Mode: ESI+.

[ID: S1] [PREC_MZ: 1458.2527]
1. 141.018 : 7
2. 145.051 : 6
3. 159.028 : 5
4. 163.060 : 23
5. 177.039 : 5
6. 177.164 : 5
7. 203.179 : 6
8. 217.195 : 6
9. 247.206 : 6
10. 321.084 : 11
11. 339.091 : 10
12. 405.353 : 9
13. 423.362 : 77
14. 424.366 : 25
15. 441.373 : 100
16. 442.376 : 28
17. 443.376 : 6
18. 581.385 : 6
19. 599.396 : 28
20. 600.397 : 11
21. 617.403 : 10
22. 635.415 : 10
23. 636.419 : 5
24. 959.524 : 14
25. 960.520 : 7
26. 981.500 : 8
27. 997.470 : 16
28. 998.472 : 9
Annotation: Low-mass fragments fit 163.060 C6H11O5+, 145.051 C7H5N4+. Formula: undetermined. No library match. RT = 5.8 min

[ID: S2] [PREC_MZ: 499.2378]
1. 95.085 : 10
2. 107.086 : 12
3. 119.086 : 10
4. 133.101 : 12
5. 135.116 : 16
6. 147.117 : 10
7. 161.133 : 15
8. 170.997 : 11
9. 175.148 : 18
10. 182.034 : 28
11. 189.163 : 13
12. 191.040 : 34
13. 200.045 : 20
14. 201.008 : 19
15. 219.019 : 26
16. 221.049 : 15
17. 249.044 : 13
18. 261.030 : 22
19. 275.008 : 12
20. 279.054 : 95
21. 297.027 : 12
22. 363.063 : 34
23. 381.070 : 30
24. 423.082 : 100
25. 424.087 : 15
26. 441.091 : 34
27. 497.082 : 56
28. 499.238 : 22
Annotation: Low-mass fragments fit 161.133 C12H17+, 147.117 C11H15+, 133.101 C10H13+, 107.086 C8H11+. Formula: undetermined. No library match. RT = 5.8 min

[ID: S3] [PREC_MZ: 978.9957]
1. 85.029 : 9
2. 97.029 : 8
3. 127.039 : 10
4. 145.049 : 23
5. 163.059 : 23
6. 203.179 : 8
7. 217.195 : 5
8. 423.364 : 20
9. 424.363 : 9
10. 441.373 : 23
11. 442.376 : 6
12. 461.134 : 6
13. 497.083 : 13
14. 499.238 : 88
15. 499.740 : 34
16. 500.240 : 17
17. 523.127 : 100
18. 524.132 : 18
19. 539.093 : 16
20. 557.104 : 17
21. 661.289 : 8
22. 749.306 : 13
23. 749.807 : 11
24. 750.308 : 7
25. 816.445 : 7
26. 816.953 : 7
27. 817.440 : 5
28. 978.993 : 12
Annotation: Low-mass fragments fit 127.039 C6H7O3+, 97.029 C5H5O2+, 85.029 C4H5O2+. Formula: undetermined. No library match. RT = 5.8 min

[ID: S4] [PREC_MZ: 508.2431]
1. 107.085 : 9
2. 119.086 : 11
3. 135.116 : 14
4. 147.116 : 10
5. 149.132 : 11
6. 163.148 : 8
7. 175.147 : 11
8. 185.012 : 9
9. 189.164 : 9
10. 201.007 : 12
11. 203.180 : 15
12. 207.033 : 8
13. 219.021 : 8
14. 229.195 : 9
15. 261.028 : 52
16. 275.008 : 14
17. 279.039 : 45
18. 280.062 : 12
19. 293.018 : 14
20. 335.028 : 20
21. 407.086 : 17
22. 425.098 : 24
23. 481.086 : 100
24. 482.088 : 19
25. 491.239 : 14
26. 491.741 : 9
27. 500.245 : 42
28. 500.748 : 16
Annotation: Low-mass fragments fit 163.148 C12H19+, 149.132 C11H17+, 119.086 C9H11+. Formula: undetermined. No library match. RT = 5.8 min

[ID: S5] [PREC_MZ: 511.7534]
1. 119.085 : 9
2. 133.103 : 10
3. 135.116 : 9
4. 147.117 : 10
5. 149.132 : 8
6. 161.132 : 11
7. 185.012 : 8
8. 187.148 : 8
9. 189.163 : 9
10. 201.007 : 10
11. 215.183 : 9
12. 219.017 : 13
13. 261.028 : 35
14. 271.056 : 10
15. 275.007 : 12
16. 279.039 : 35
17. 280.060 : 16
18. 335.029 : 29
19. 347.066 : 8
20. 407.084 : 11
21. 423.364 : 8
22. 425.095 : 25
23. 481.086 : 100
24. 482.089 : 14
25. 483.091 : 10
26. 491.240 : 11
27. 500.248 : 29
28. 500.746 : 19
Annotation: Low-mass fragments fit 149.132 C11H17+, 147.117 C11H15+, 119.085 C9H11+. Formula: undetermined. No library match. RT = 5.9 min

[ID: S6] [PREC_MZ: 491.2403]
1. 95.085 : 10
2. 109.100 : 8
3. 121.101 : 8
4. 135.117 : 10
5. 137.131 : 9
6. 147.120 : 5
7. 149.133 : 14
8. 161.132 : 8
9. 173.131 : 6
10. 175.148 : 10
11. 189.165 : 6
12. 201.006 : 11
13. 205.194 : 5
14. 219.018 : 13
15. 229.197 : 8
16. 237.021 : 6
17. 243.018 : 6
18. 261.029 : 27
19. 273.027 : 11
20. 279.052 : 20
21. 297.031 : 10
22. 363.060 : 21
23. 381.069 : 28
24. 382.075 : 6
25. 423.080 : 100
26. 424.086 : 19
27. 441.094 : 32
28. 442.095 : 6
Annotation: Low-mass fragments fit 135.117 C10H15+, 95.085 C7H11+. Formula: undetermined. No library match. RT = 5.9 min

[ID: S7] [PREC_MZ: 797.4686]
1. 141.018 : 45 = C6H5O4+
2. 145.049 : 11 = C6H9O4+
3. 149.133 : 8 = C11H17+
4. 159.029 : 15 = C6H7O5+
5. 161.133 : 7 = C12H17+
6. 163.060 : 28 = C6H11O5+
7. 163.148 : 8 = C12H19+
8. 175.148 : 8 = C13H19+
9. 177.040 : 9 = C6H9O6+
10. 177.163 : 12 = C13H21+
11. 189.164 : 10 = C14H21+
12. 201.164 : 9 = C15H21+
13. 203.180 : 25 = C15H23+
14. 207.175 : 9 = C14H23O+
15. 215.179 : 9 = C16H23+
16. 217.195 : 16 = C16H25+
17. 219.174 : 10 = C15H23O+
18. 221.190 : 12 = C15H25O+
19. 229.196 : 7 = C17H25+
20. 233.191 : 11 = C16H25O+
21. 247.206 : 13 = C17H27O+
22. 383.332 : 8 = C27H43O+
23. 405.353 : 15 = C30H45+
24. 423.362 : 100 = C30H47O+
25. 424.366 : 34
26. 441.373 : 78 = C30H49O2+
27. 442.376 : 26
28. 599.393 : 12 = C36H55O7+
Annotation: [M+H]+ of C42H68O14; a weak lead is Soyasaponin III, CC1(C)CC(O)C2(C)CCC3(C)C(=CCC4C5(C)CCC(OC6OC(C(=O)O)C(O)C(O)C6OC6OC(CO)C(O)C(O)C6O)C(C)(CO)C5CCC43C)C2C1 or something close to it. Likely class: Prenol lipids. Confidence 0.69. RT = 5.9 min.
Possible structures for C42H68O14 [M+H]+ (probability): 0.69 Soyasaponin III, CC1(C)CC(O)C2(C)CCC3(C)C(=CCC4C5(C)CCC(OC6OC(C(=O)O)C(O)C(O)C6OC6OC(CO)C(O)C(O)C6O)C(C)(CO)C5CCC43C)C2C1; 0.07 CC1(C)CC2C3=CCC4C5(C)CCC(OC6OC(C(=O)O)C(O)C(O)C6OC6OC(CO)C(O)C(O)C6O)C(C)(CO)C5CCC4(C)C3(C)CCC2(C)CC1O; 0.24 something else

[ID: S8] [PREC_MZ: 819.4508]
1. 269.065 : 1 = C12H13O7+
2. 299.074 : 1 = C11H16NaO8+
3. 343.064 : 2 = C12H16NaO10+
4. 361.075 : 13 = C12H18NaO11+
5. 362.076 : 2
6. 379.085 : 1 = C12H20NaO12+
7. 418.214 : 1
8. 423.362 : 1 = C30H47O+
9. 427.218 : 1 = C18H35O11+
10. 427.717 : 1
11. 481.369 : 1 = C32H49O3+
12. 587.251 : 1
13. 819.451 : 100 = precursor
Annotation: [M+Na]+ of C42H68O14; a weak lead is Soyasaponin III, CC1(C)CC(O)C2(C)CCC3(C)C(=CCC4C5(C)CCC(OC6OC(C(=O)O)C(O)C(O)C6OC6OC(CO)C(O)C(O)C6O)C(C)(CO)C5CCC43C)C2C1 or something close to it. Likely class: Prenol lipids. Confidence 0.57. RT = 6.0 min.
Possible structures for C42H68O14 [M+Na]+ (probability): 0.57 Soyasaponin III, CC1(C)CC(O)C2(C)CCC3(C)C(=CCC4C5(C)CCC(OC6OC(C(=O)O)C(O)C(O)C6OC6OC(CO)C(O)C(O)C6O)C(C)(CO)C5CCC43C)C2C1; 0.06 CC1(C)CC2C3=CCC4C5(C)CCC(OC6OC(C(=O)O)C(O)C(O)C6OC6OC(CO)C(O)C(O)C6O)C(C)(CO)C5CCC4(C)C3(C)CCC2(C)CC1O; 0.06 CC1(C)CCC2(CO)C(O)CC3(C)C(=CCC4C5(C)CCC(OC6OC(C(=O)O)C(O)C(O)C6OC6OC(CO)C(O)C(O)C6O)C(C)(C)C5CCC43C)C2C1; 0.31 something else

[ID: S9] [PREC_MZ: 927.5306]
1. 85.028 : 11 = C4H5O2+
2. 111.044 : 9 = C6H7O2+
3. 129.054 : 37 = C6H9O3+
4. 141.018 : 30 = C6H5O4+
5. 145.049 : 11 = C6H9O4+
6. 147.065 : 48 = C6H11O4+
7. 159.028 : 16 = C6H7O5+
8. 163.059 : 46 = C6H11O5+
9. 165.078 : 8
10. 177.040 : 13 = C6H9O6+
11. 177.165 : 9 = C13H21+
12. 191.178 : 12
13. 205.196 : 19 = C15H25+
14. 207.172 : 8
15. 215.182 : 7
16. 255.087 : 13 = C12H15O6+
17. 269.066 : 8 = C12H13O7+
18. 273.098 : 13 = C12H17O7+
19. 287.079 : 10
20. 305.087 : 30 = C12H17O9+
21. 309.119 : 17 = C12H21O9+
22. 321.083 : 10
23. 339.093 : 8 = C12H19O11+
24. 407.369 : 35 = C30H47+
25. 408.373 : 11
26. 425.379 : 100 = C30H49O+
27. 426.382 : 48
28. 427.388 : 7
Annotation: Likely formula C48H78O17 ([M+H]+, ion C48H79O17+). Likely class: Organooxygen compounds. Confidence 0.98. RT = 6.0 min.
Possible structures for C48H78O17 [M+H]+ (probability): 0.30 CC1OC(OC2C(OC3C(OC4CCC5(C)C(CCC6(C)C5CC=C5C7CC(C)(C)CC(O)C7(C)CCC56C)C4(C)C)OC(C(=O)O)C(O)C3O)OC(CO)C(O)C2O)C(O)C(O)C1O; 0.70 something else

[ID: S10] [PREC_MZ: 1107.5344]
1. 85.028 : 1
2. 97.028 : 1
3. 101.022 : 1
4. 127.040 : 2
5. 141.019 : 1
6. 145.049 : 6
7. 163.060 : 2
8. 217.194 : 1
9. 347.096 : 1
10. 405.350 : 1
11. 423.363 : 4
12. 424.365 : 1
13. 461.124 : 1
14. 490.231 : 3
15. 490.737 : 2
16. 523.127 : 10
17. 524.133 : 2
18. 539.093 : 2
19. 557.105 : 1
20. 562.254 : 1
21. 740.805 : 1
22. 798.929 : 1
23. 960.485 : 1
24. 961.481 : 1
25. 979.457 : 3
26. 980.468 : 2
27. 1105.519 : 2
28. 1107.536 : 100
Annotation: The ion is C54H84NaO22+. RT = 6.0 min

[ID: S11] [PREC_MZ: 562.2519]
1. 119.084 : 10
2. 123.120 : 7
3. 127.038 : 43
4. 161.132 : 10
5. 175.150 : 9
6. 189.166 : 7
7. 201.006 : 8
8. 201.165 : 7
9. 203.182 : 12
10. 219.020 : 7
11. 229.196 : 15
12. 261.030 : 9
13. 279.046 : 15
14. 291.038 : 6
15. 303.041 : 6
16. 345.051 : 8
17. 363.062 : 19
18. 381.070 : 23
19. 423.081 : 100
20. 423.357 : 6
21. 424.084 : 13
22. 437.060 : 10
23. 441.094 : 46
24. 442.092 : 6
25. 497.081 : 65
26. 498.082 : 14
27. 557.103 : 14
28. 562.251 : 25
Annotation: Low-mass fragments fit 161.132 C12H17+. Formula: undetermined. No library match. RT = 6.0 min

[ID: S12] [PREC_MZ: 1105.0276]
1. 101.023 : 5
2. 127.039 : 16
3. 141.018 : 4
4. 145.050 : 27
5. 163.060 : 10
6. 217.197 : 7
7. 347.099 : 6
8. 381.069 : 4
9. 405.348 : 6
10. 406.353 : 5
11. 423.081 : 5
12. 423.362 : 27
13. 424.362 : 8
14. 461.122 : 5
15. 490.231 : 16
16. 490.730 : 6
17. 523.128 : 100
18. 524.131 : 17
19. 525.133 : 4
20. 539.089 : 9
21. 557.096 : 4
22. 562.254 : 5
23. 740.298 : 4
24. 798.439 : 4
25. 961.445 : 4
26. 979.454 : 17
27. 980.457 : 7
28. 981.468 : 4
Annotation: Low-mass fragments fit 163.060 C6H11O5+, 145.050 C6H9O4+, 127.039 C6H7O3+, 101.023 C4H5O3+. Formula: undetermined. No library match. RT = 6.1 min

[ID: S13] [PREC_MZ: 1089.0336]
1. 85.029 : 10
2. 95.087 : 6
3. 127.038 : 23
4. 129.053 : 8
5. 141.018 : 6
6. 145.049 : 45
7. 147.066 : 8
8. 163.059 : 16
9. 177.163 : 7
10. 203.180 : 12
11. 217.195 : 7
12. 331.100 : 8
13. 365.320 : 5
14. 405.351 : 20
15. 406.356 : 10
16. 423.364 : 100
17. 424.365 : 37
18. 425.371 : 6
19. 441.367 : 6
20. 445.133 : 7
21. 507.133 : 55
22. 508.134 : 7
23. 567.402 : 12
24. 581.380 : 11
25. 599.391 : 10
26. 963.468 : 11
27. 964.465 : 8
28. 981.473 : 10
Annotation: Low-mass fragments fit 147.066 C6H11O4+, 145.049 C6H9O4+, 141.018 C6H5O4+, 85.029 C4H5O2+. Formula: undetermined. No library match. RT = 6.1 min

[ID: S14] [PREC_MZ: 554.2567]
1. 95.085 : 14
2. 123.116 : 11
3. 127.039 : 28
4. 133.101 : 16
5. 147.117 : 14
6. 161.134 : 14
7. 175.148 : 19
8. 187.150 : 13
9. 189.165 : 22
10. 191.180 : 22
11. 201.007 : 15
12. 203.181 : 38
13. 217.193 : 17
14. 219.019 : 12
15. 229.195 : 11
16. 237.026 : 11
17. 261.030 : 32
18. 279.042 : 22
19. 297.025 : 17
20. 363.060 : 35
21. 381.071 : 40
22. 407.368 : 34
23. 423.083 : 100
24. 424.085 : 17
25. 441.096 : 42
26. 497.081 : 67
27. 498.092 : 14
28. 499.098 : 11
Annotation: Low-mass fragments fit 147.117 C11H15+, 127.039 C6H7O3+, 95.085 C7H11+. Formula: undetermined. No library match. RT = 6.2 min

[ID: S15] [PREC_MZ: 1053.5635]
1. 109.101 : 4
2. 111.044 : 4
3. 127.040 : 8 = C6H7O3+
4. 129.055 : 9 = C6H9O3+
5. 141.018 : 6 = C6H5O4+
6. 145.049 : 33 = C6H9O4+
7. 147.065 : 22 = C6H11O4+
8. 159.029 : 8 = C6H7O5+
9. 163.060 : 16 = C6H11O5+
10. 163.147 : 4
11. 177.165 : 5
12. 189.164 : 6 = C14H21+
13. 191.179 : 9 = C14H23+
14. 201.165 : 4
15. 203.179 : 10 = C15H23+
16. 205.196 : 6 = C15H25+
17. 207.176 : 6
18. 215.181 : 4
19. 217.196 : 19 = C16H25+
20. 229.197 : 6
21. 245.224 : 5
22. 309.117 : 5 = C12H21O9+
23. 407.368 : 100 = C30H47+
24. 408.371 : 32
25. 409.373 : 5
26. 425.377 : 27 = C30H49O+
27. 426.378 : 12
28. 601.409 : 8 = C36H57O7+
Annotation: [M+H-2H2O]+ of C54H88O22; a weak lead is CC1OC(OC2C(OC3C(OC4CCC5(C)C(CCC6(C)C5CC=C5C7CC(C)(C)CC(O)C7(C)CCC56C)C4(C)C)OC(C(=O)O)C(O)C3O)OC(CO)C(O)C2OC2OC(CO)C(O)C(O)C2O)C(O)C(O)C1O or something close to it. Confidence 0.51. RT = 6.3 min.
Possible structures for C54H88O22 [M+H-2H2O]+ (probability): 0.08 CC1OC(OC2C(OC3C(OC4CCC5(C)C(CCC6(C)C5CC=C5C7CC(C)(C)CC(O)C7(C)CCC56C)C4(C)C)OC(C(=O)O)C(O)C3O)OC(CO)C(O)C2OC2OC(CO)C(O)C(O)C2O)C(O)C(O)C1O; 0.05 CC1OC(OC2C(OC3C(OC4CCC5(C)C(CCC6(C)C5CC=C5C7CC(C)(C)CC(OC8OC(CO)C(O)C(O)C8O)C7(C)CCC56C)C4(C)C)OC(C(=O)O)C(O)C3O)OC(CO)C(O)C2O)C(O)C(O)C1O; 0.87 something else

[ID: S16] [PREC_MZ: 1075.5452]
1. 163.059 : 5 = C6H11O5+
2. 226.951 : 4
3. 331.098 : 4 = C21H15O4+
4. 407.372 : 4
5. 408.368 : 3
6. 423.363 : 4 = C30H47O+
7. 445.129 : 4 = C26H21O7+
8. 507.132 : 41 = C18H28NaO15+
9. 508.135 : 6
10. 525.151 : 7
11. 644.014 : 4
12. 1075.545 : 100 = precursor
Annotation: Ion formula probably C54H84NaO20+. Another ion of the same compound would help confirm this. Confidence 0.79. RT = 6.3 min

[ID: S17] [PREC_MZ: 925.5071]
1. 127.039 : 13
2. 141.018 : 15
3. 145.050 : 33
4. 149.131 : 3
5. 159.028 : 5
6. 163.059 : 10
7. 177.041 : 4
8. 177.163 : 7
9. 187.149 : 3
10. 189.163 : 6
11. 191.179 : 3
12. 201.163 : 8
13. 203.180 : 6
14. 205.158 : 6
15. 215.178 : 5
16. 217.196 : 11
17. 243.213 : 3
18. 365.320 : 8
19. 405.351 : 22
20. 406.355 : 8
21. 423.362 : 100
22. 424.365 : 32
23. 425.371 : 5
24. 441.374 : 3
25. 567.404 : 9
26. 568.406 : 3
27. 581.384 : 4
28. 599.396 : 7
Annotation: Low-mass fragments fit 145.050 C6H9O4+, 141.018 C6H5O4+. Formula: undetermined. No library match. RT = 6.3 min

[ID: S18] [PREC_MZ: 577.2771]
1. 93.070 : 12 = C7H9+
2. 95.087 : 10
3. 98.984 : 18 = H4O4P+
4. 107.085 : 5 = C8H11+
5. 119.084 : 5
6. 121.100 : 14
7. 124.119 : 5
8. 131.085 : 8 = C10H11+
9. 133.099 : 14
10. 135.117 : 10 = C10H15+
11. 145.101 : 7 = C11H13+
12. 149.134 : 12
13. 155.011 : 100 = C3H8O5P+
14. 156.015 : 7
15. 163.147 : 10
16. 173.136 : 9
17. 187.148 : 9 = C14H19+
18. 233.225 : 10
19. 243.030 : 6 = C13H7O5+
20. 243.212 : 11
21. 261.221 : 28 = C18H29O+
22. 295.151 : 6
23. 317.061 : 6
24. 335.261 : 18
25. 336.260 : 7
Annotation: Ion formula probably C27H46O11P+. Confidence 0.78. RT = 6.4 min

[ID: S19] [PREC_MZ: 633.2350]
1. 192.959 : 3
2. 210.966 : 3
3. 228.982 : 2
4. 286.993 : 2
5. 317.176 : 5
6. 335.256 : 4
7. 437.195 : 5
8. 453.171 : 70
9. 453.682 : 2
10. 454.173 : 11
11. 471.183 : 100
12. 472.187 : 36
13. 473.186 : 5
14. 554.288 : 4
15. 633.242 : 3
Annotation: Neutral losses: C6H10O5 to 471.183, C6H12O6 to 453.171. Formula: undetermined. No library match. RT = 6.4 min

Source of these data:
Source given for the study: food metagenome
MS platform: maXis
Preparation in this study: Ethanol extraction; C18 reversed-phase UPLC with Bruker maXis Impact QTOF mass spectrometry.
Extract: ethanol
Method: C18 RP-UPLC, Bruker maXis Impact QTOF
Material: food
Data set: ONR - Human Diet - QTOF
